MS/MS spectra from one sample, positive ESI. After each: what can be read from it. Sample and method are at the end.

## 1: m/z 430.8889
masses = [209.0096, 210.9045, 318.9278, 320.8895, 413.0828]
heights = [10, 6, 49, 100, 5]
Reads as inorganic or metal-containing ion. Confidence 0.65. RT 2.3 min.

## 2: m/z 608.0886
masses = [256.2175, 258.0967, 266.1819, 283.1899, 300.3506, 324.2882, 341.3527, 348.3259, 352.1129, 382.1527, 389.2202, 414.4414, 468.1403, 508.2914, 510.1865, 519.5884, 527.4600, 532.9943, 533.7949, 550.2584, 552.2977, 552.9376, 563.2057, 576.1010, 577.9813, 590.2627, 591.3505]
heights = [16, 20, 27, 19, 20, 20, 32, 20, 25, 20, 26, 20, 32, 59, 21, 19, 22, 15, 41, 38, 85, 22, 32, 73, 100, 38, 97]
Tentative composition C17H28N3O17P2+. A better scan would help confirm this. RT 2.6 min.

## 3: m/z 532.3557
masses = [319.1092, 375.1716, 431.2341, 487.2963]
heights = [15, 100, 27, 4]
Formula candidates: C31H51NO4P+ (score 0.77, explains 100%). If right, neutral C31H50NO4P, [M+H]+. Under C31H51NO4P+: main product ions: 431.2341 C25H36O4P+, 375.1716 C21H28O4P+, 319.1092 C17H20O4P+. RT 2.7 min.

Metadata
Source: Homo sapiens
Acquired on: LTQ Orbitrap Velos
Extract: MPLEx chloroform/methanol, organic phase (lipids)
Strain: Calu-3
Material: cultured lung cells, lipid extract
Treatment: mock infection
Time: 0 h
Method: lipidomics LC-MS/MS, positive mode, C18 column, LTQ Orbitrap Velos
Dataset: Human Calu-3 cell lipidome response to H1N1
